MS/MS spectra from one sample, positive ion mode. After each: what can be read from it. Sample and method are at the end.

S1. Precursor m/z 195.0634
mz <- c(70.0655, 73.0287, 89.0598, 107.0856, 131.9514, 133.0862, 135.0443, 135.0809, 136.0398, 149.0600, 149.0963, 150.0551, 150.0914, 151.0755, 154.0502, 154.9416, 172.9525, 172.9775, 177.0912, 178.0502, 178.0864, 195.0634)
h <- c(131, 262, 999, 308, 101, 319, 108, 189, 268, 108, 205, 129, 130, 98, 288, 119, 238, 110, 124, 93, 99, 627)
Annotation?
Small ions: 154.0502 C7H8NO3+, 151.0755 C9H11O2+, 107.0856 C8H11+, 89.0598 C4H9O2+, 73.0287 C3H5O2+. Often a marker: 89.0598 (polyethylene glycol unit); isomers are possible. RT = 1.4 min

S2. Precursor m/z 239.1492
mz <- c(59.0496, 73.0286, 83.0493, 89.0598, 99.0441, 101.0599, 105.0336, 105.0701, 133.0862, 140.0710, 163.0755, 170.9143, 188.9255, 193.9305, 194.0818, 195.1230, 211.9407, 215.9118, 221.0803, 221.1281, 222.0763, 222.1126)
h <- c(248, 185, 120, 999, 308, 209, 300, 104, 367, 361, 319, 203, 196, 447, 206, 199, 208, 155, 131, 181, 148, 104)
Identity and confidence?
Tentative composition C10H23O6+. RT = 1.5 min.
Assigned peaks: 195.1230 = C8H19O5+ loss of C2H4O | 133.0862 = C6H13O3+ loss of C4H10O3 | 105.0701 = C8H9+ loss of C2H14O6 | 105.0336 = C7H5O+ loss of C3H18O5 | 101.0599 = C5H9O2+ loss of C5H14O4 | 99.0441 = C5H7O2+ loss of C5H16O4 | 89.0598 = C4H9O2+ loss of C6H14O4 | 83.0493 = C5H7O+ loss of C5H16O5 | 73.0286 = C3H5O2+ loss of C7H18O4 | 59.0496 = C3H7O+ loss of C7H16O5
Structure candidates for C10H22O6 [M+H]+, most likely first: pentaethylene glycol, OCCOCCOCCOCCOCCO: 0.38 | other: 0.62

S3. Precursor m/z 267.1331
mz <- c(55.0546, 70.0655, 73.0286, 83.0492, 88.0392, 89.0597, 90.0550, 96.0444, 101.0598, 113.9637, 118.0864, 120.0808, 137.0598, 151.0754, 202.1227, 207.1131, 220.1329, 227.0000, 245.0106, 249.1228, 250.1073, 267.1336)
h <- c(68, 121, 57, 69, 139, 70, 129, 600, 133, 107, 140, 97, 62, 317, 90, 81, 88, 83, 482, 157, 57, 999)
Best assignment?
Precursor loses H2O to 249.1228, C2H4O2 to 207.1131. Small ions: 137.0598 C8H9O2+, 120.0808 C8H10N+, 118.0864 C5H12NO2+, 101.0598 C5H9O2+, 96.0444 C5H6NO+, 90.0550 C3H8NO2+, 89.0597 C4H9O2+, 88.0392 C3H6NO2+, 83.0492 C5H7O+, 73.0286 C3H5O2+, 70.0655 C4H8N+, 55.0546 C4H7+. Often a marker: 120.0808 (phenylalanine immonium), 70.0655 (proline immonium); isomers are possible. RT = 1.5 min

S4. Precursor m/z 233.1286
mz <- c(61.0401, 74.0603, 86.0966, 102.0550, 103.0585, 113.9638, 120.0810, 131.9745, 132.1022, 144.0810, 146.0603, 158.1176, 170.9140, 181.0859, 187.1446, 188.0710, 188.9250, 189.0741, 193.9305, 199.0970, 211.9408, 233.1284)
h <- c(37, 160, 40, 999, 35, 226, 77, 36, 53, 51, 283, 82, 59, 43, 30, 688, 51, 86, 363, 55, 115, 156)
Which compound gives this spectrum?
Tentatively 2-(dimethylamino)-3-(1H-indol-3-yl)propanoic acid, CN(C)C(Cc1c[nH]c2ccccc12)C(=O)O (C13H16N2O2, [M+H]+). Class: Indoles and derivatives. RT = 1.5 min.
Assigned peaks: 233.1284 = C13H17N2O2+ precursor | 188.0710 = C11H10NO2+ loss of C2H7N | 146.0603 = C9H8NO+ loss of C4H9NO | 144.0810 = C10H10N+ loss of C3H7NO2 | 120.0810 = C8H10N+ loss of C5H7NO2 | 102.0550 = C4H8NO2+ loss of C9H9N | 86.0966 = C5H12N+ loss of C8H5NO2 | 74.0603 = C3H8NO+ loss of C10H9NO
Structure candidates for C13H16N2O2 [M+H]+, most likely first: 2-(dimethylamino)-3-(1H-indol-3-yl)propanoic acid, CN(C)C(Cc1c[nH]c2ccccc12)C(=O)O: 0.70 | other: 0.30

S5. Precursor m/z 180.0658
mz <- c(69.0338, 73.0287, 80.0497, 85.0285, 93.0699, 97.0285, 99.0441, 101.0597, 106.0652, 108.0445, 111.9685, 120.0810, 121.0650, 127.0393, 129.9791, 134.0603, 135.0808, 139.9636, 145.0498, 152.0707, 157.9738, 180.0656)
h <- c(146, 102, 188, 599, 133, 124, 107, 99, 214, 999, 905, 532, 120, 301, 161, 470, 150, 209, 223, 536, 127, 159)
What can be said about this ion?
Precursor loses CO to 152.0707, CH2O2 to 134.0603, C2H2O3 to 106.0652. Small ions: 152.0707 C8H10NO2+, 127.0393 C6H7O3+, 121.0650 C8H9O+, 120.0810 C8H10N+, 108.0445 C6H6NO+, 106.0652 C7H8N+, 101.0597 C5H9O2+, 99.0441 C5H7O2+, 97.0285 C5H5O2+, 93.0699 C7H9+, 85.0285 C4H5O2+, 80.0497 C5H6N+, 73.0287 C3H5O2+, 69.0338 C4H5O+. Often a marker: 120.0810 (phenylalanine immonium); isomers are possible. RT = 1.5 min

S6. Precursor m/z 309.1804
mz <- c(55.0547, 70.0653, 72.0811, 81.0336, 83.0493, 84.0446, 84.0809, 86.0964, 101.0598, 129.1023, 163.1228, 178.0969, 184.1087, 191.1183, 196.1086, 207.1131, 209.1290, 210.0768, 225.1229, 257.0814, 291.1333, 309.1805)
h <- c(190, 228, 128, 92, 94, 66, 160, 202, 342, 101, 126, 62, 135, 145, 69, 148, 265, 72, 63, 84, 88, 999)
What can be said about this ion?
Tentative composition C16H25N2O4+. This scan alone may not settle the call. RT = 1.5 min.
Assigned peaks: 309.1805 = C16H25N2O4+ precursor | 225.1229 = C11H17N2O3+ loss of C5H8O | 210.0768 = C10H12NO4+ loss of C6H13N | 209.1290 = C11H17N2O2+ loss of C5H8O2 | 207.1131 = C11H15N2O2+ loss of C5H10O2 | 196.1086 = C11H16O3+• | 191.1183 = C11H15N2O+ loss of C5H10O3 | 163.1228 = C10H15N2+ loss of C6H10O4 | 129.1023 = C6H13N2O+ loss of C10H12O3 | 101.0598 = C5H9O2+ | 86.0964 = C5H12N+ | 84.0809 = C5H10N+ | 84.0446 = C4H6NO+ | 83.0493 = C5H7O+ | 81.0336 = C5H5O+ | 72.0811 = C4H10N+ | 70.0653 = C4H8N+ | 55.0547 = C4H7+

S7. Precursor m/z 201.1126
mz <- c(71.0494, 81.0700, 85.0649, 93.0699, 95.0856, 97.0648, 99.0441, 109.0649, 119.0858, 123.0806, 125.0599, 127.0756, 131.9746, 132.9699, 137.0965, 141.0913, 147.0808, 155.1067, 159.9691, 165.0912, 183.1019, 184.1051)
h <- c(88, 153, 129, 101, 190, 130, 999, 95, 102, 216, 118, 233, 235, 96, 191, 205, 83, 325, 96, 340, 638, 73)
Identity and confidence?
C10H17O4+; most likely C10H16O4 as [M+H]+. No structure assigned. RT = 1.5 min.
Assigned peaks: 183.1019 = C10H15O3+ loss of H2O | 165.0912 = C10H13O2+ loss of 2 H2O | 155.1067 = C9H15O2+ loss of CH2O2 | 147.0808 = C10H11O+ loss of 3 H2O | 141.0913 = C8H13O2+ loss of C2H4O2 | 137.0965 = C9H13O+ loss of CH2O2 + H2O | 127.0756 = C7H11O2+ loss of C3H6O2 | 125.0599 = C7H9O2+ loss of C3H8O2 | 123.0806 = C8H11O+ loss of C2H6O3 | 119.0858 = C9H11+ loss of CH6O4 | 109.0649 = C7H9O+ loss of C3H8O3 | 99.0441 = C5H7O2+ loss of C5H10O2 | 97.0648 = C6H9O+ loss of C4H8O3 | 95.0856 = C7H11+ loss of C3H6O4 | 93.0699 = C7H9+ loss of C3H8O4 | 85.0649 = C5H9O+ loss of C5H8O3 | 81.0700 = C6H9+ loss of C4H8O4 | 71.0494 = C4H7O+ loss of C6H10O3
Structure candidates for C10H16O4 [M+H]+, most likely first: 6,9-dioxo-decanoic acid, CC(=O)CCC(=O)CCCCC(=O)O: 0.31 | other: 0.69

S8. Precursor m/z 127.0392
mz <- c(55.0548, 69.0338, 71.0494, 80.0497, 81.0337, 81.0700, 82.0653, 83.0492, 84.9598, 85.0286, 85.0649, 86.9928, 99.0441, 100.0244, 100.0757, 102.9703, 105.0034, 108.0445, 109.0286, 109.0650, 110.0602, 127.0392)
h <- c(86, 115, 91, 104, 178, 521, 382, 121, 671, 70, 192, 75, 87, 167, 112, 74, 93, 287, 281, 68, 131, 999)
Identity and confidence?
Tentative composition C6H7O3+. This scan alone may not settle the call. Much of the strong signal is not assigned to this ion. RT = 1.5 min

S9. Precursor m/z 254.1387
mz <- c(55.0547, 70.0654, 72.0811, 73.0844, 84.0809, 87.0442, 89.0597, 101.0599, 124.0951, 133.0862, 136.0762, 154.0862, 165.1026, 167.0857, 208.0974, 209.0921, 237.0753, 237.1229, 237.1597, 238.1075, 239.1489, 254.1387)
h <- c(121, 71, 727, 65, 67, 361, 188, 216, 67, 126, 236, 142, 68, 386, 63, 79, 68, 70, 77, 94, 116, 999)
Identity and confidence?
Tentative composition C13H20NO4+. RT = 1.6 min.
Assigned peaks: 254.1387 = C13H20NO4+ precursor | 238.1075 = C12H16NO4+ loss of CH4 | 208.0974 = C11H14NO3+ loss of C2H6O | 154.0862 = C8H12NO2+ loss of C5H8O2 | 136.0762 = C8H10NO+ loss of C5H10O3 | 133.0862 = C6H13O3+ loss of C7H7NO | 101.0599 = C5H9O2+ loss of C8H11NO2 | 89.0597 = C4H9O2+ loss of C9H11NO2 | 87.0442 = C4H7O2+ loss of C9H13NO2 | 84.0809 = C5H10N+ loss of C8H10O4 | 72.0811 = C4H10N+ loss of C9H10O4 | 70.0654 = C4H8N+ loss of C9H12O4 | 55.0547 = C4H7+ loss of C9H13NO4

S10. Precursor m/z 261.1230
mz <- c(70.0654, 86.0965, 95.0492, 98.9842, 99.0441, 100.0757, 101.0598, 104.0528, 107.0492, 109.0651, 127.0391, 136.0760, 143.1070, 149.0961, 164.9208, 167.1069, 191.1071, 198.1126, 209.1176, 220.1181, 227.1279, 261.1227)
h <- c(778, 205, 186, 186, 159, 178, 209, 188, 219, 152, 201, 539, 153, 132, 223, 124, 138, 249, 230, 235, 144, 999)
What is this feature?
Tentatively cyclo(tyrosyl-prolyl), O=C1NC(Cc2ccc(O)cc2)C(=O)N2CCCC12 or a related isomer (C14H16N2O3, [M+H]+). RT = 1.6 min.
Assigned peaks: 261.1227 = C14H17N2O3+ precursor | 191.1071 = C12H15O2+ loss of C2H2N2O | 167.1069 = C10H15O2+ loss of C4H2N2O | 149.0961 = C10H13O+ loss of C4H4N2O2 | 136.0760 = C8H10NO+ loss of C6H7NO2 | 127.0391 = C6H7O3+ loss of C8H10N2 | 109.0651 = C7H9O+ loss of C7H8N2O2 | 107.0492 = C7H7O+ loss of C7H10N2O2 | 101.0598 = C5H9O2+ loss of C9H8N2O | 100.0757 = C5H10NO+ loss of C9H7NO2 | 99.0441 = C5H7O2+ loss of C9H10N2O | 95.0492 = C6H7O+ loss of C8H10N2O2 | 86.0965 = C5H12N+ loss of C9H5NO3 | 70.0654 = C4H8N+ loss of C10H9NO3
Structure candidates for C14H16N2O3 [M+H]+, most likely first: cyclo(tyrosyl-prolyl), O=C1NC(Cc2ccc(O)cc2)C(=O)N2CCCC12: 0.58 | other: 0.42

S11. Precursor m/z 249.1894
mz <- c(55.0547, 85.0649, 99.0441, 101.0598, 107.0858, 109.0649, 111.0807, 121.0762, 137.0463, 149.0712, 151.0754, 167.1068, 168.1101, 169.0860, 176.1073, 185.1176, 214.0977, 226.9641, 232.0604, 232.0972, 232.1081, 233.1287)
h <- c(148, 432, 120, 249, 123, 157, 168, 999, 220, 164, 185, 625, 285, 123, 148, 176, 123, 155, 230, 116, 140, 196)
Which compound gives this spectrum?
No confident match or formula. RT = 1.6 min

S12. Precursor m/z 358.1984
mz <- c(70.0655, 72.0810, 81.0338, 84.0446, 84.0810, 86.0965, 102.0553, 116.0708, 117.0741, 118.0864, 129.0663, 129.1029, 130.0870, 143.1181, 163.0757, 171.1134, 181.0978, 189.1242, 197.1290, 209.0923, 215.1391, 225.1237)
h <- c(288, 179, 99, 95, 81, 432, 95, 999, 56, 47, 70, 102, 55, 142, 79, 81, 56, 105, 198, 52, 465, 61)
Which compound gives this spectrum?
Tentatively Glu-Ile-Pro, CCC(C)C(NC(=O)C(N)CCC(=O)O)C(=O)N1CCCC1C(=O)O or a related isomer (C16H27N3O6, [M+H]+). Class: Carboxylic acids and derivatives. RT = 1.6 min.
Assigned peaks: 225.1237 = C11H17N2O3+ loss of C5H11NO3 | 215.1391 = C10H19N2O3+ loss of C6H9NO3 | 209.0923 = C10H13N2O3+ loss of C6H15NO3 | 197.1290 = C10H17N2O2+ loss of C6H11NO4 | 189.1242 = C8H17N2O3+ loss of C8H11NO3 | 181.0978 = C9H13N2O2+ loss of C7H15NO4 | 171.1134 = C8H15N2O2+ loss of C8H13NO4 | 163.0757 = C10H11O2+ loss of C6H17N3O4 | 143.1181 = C7H15N2O+ | 130.0870 = C6H12NO2+ | 129.1029 = C6H13N2O+ | 129.0663 = C5H9N2O2+ | 118.0864 = C5H12NO2+ | 116.0708 = C5H10NO2+ | 102.0553 = C4H8NO2+ | 86.0965 = C5H12N+ | 84.0810 = C5H10N+ | 84.0446 = C4H6NO+ | 81.0338 = C5H5O+ | 72.0810 = C4H10N+ | 70.0655 = C4H8N+
Structure candidates for C16H27N3O6 [M+H]+, most likely first: Glu-Ile-Pro, CCC(C)C(NC(=O)C(N)CCC(=O)O)C(=O)N1CCCC1C(=O)O: 0.24 | Glu-Leu-Pro, CC(C)CC(NC(=O)C(N)CCC(=O)O)C(=O)N1CCCC1C(=O)O: 0.11 | other: 0.65

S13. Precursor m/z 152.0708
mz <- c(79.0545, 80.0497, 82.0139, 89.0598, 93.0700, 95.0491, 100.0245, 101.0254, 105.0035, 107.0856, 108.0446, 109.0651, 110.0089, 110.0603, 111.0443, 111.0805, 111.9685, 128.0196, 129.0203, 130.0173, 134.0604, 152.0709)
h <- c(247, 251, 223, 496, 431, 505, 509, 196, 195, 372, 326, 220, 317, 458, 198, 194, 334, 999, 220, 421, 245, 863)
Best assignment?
C8H10NO2+; most likely C8H9NO2 as [M+H]+. No structure assigned. RT = 1.6 min

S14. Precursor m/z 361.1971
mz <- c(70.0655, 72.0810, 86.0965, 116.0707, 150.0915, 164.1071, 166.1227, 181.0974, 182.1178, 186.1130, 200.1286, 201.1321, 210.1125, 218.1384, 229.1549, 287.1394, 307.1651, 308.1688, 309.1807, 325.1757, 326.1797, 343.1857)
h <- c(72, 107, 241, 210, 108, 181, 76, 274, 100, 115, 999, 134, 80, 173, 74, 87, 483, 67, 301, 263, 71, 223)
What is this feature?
C16H29N2O7+; most likely C16H28N2O7 as [M+H]+. No structure assigned. Class: Carboxylic acids and derivatives. RT = 1.6 min.
Assigned peaks: 343.1857 = C16H27N2O6+ loss of H2O | 325.1757 = C16H25N2O5+ loss of 2 H2O | 307.1651 = C16H23N2O4+ loss of 3 H2O | 229.1549 = C11H21N2O3+ loss of C5H8O4 | 218.1384 = C10H20NO4+ loss of C6H9NO3 | 210.1125 = C11H16NO3+ loss of C5H13NO4 | 200.1286 = C10H18NO3+ loss of C6H11NO4 | 186.1130 = C9H16NO3+ loss of C7H13NO4 | 182.1178 = C10H16NO2+ loss of C6H13NO5 | 181.0974 = C9H13N2O2+ loss of C7H16O5 | 166.1227 = C10H16NO+ loss of C6H13NO6 | 164.1071 = C10H14NO+ loss of C6H15NO6 | 150.0915 = C9H12NO+ | 116.0707 = C5H10NO2+ | 86.0965 = C5H12N+ | 72.0810 = C4H10N+ | 70.0655 = C4H8N+

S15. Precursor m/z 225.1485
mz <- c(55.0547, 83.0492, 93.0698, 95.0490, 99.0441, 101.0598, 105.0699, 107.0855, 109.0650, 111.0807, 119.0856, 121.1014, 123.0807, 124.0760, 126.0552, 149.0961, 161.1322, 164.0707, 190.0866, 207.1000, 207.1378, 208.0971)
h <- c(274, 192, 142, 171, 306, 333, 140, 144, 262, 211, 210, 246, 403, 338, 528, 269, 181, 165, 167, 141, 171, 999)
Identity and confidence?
C13H21O3+; most likely C13H20O3 as [M+H]+. No structure assigned. RT = 1.6 min.
Assigned peaks: 207.1378 = C13H19O2+ loss of H2O | 161.1322 = C12H17+ loss of CH2O2 + H2O | 149.0961 = C10H13O+ loss of C3H8O2 | 123.0807 = C8H11O+ loss of C5H10O2 | 121.1014 = C9H13+ loss of C4H8O3 | 119.0856 = C9H11+ loss of C4H10O3 | 111.0807 = C7H11O+ loss of C6H10O2 | 109.0650 = C7H9O+ loss of C6H12O2 | 107.0855 = C8H11+ loss of C5H10O3 | 105.0699 = C8H9+ loss of C5H12O3 | 101.0598 = C5H9O2+ loss of C8H12O | 99.0441 = C5H7O2+ loss of C8H14O | 95.0490 = C6H7O+ loss of C7H14O2 | 93.0698 = C7H9+ loss of C6H12O3 | 83.0492 = C5H7O+ loss of C8H14O2 | 55.0547 = C4H7+ loss of C9H14O3

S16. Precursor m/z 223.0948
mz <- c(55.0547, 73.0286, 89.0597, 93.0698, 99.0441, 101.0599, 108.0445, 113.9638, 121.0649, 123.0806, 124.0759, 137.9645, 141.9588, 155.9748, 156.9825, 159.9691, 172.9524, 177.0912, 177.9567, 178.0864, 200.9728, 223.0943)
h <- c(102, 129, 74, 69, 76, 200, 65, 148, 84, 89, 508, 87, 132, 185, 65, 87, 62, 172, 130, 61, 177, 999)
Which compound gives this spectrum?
Small ions: 123.0806 C8H11O+, 121.0649 C8H9O+, 101.0599 C5H9O2+, 99.0441 C5H7O2+, 93.0698 C7H9+, 89.0597 C4H9O2+, 73.0286 C3H5O2+, 55.0547 C4H7+. RT = 1.6 min

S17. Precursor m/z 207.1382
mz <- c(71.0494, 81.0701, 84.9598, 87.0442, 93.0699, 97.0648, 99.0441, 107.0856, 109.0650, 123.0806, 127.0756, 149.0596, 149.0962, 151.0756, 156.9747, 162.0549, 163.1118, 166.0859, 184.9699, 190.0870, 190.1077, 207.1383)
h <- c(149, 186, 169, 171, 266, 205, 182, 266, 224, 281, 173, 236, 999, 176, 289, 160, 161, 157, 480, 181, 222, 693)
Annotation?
Precursor loses C4H8 to 151.0756. Small ions: 163.1118 C11H15O+, 151.0756 C9H11O2+, 149.0962 C10H13O+, 127.0756 C7H11O2+, 123.0806 C8H11O+, 109.0650 C7H9O+, 107.0856 C8H11+, 99.0441 C5H7O2+, 97.0648 C6H9O+, 93.0699 C7H9+, 87.0442 C4H7O2+, 81.0701 C6H9+, 71.0494 C4H7O+. RT = 1.6 min

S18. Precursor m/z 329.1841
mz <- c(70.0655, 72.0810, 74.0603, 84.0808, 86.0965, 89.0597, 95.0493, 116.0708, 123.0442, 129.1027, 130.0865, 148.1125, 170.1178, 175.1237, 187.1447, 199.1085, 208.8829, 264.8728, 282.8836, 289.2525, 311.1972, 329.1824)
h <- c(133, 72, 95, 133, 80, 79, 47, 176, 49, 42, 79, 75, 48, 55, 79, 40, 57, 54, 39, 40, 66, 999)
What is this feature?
Small ions: 170.1178 C9H16NO2+, 148.1125 C10H14N+, 130.0865 C6H12NO2+, 129.1027 C6H13N2O+, 123.0442 C7H7O2+, 116.0708 C5H10NO2+, 95.0493 C6H7O+, 89.0597 C4H9O2+, 86.0965 C5H12N+, 84.0808 C5H10N+, 74.0603 C3H8NO+, 72.0810 C4H10N+, 70.0655 C4H8N+. Often a marker: 89.0597 (polyethylene glycol unit), 86.0965 (leucine or isoleucine immonium), 84.0808 (lysine or pipecolate immonium); isomers are possible. RT = 1.6 min

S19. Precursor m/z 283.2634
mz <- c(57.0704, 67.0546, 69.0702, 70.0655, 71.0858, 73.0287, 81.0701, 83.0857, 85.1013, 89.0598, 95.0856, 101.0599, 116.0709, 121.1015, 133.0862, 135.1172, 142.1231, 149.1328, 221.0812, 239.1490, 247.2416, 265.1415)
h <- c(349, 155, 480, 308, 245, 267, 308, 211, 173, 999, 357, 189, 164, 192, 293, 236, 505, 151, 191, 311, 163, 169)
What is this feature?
Precursor loses 2 H2O to 247.2416. Small ions: 101.0599 C5H9O2+, 95.0856 C7H11+, 89.0598 C4H9O2+, 85.1013 C6H13+, 83.0857 C6H11+, 81.0701 C6H9+, 73.0287 C3H5O2+, 71.0858 C5H11+, 70.0655 C4H8N+, 69.0702 C5H9+, 67.0546 C5H7+, 57.0704 C4H9+. Often a marker: 89.0598 (polyethylene glycol unit), 70.0655 (proline immonium); isomers are possible. RT = 1.6 min

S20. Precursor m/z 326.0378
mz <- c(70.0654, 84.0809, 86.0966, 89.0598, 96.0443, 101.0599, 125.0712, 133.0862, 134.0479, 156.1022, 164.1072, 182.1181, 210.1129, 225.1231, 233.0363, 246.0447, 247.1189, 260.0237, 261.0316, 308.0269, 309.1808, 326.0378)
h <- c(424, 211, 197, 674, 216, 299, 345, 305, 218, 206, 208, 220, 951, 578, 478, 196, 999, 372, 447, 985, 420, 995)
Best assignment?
Tentative composition C11H12N5O3S2+. This scan alone may not settle the call. RT = 1.6 min

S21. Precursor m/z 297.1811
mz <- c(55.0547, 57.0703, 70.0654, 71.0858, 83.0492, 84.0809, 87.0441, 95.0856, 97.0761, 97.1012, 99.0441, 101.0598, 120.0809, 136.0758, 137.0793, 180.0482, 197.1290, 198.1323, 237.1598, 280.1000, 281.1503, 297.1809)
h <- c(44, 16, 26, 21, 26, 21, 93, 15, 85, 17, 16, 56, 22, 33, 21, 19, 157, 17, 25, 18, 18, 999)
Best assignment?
Tentative composition C15H25N2O4+. RT = 1.6 min.
Assigned peaks: 297.1809 = C15H25N2O4+ precursor | 281.1503 = C14H21N2O4+ loss of CH4 | 237.1598 = C13H21N2O2+ loss of C2H4O2 | 197.1290 = C10H17N2O2+ loss of C5H8O2 | 136.0758 = C8H10NO+ loss of C7H15NO3 | 120.0809 = C8H10N+ loss of C7H15NO4 | 101.0598 = C5H9O2+ loss of C10H16N2O2 | 99.0441 = C5H7O2+ loss of C10H18N2O2 | 97.1012 = C7H13+ | 97.0761 = C5H9N2+ | 95.0856 = C7H11+ | 87.0441 = C4H7O2+ | 84.0809 = C5H10N+ | 83.0492 = C5H7O+ | 71.0858 = C5H11+ | 70.0654 = C4H8N+ | 57.0703 = C4H9+ | 55.0547 = C4H7+

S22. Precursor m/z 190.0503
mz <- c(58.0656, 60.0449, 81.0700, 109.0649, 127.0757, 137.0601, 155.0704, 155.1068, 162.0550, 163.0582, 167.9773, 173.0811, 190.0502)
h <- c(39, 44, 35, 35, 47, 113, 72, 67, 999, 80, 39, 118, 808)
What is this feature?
Tentatively Kynurenic acid, O=C(O)c1cc(=O)c2ccccc2[nH]1 (C10H7NO3, [M+H]+). RT = 1.7 min.
Assigned peaks: 190.0502 = C10H8NO3+ precursor | 162.0550 = C9H8NO2+ loss of CO
Structure candidates for C10H7NO3 [M+H]+, most likely first: Kynurenic acid, O=C(O)c1cc(=O)c2ccccc2[nH]1: 0.60 | 8-hydroxy-2-quinolinecarboxylic acid, O=C(O)c1ccc2cccc(O)c2n1: 0.06 | other: 0.34

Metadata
Species: Homo sapiens
Acquired on: Q Exactive
Study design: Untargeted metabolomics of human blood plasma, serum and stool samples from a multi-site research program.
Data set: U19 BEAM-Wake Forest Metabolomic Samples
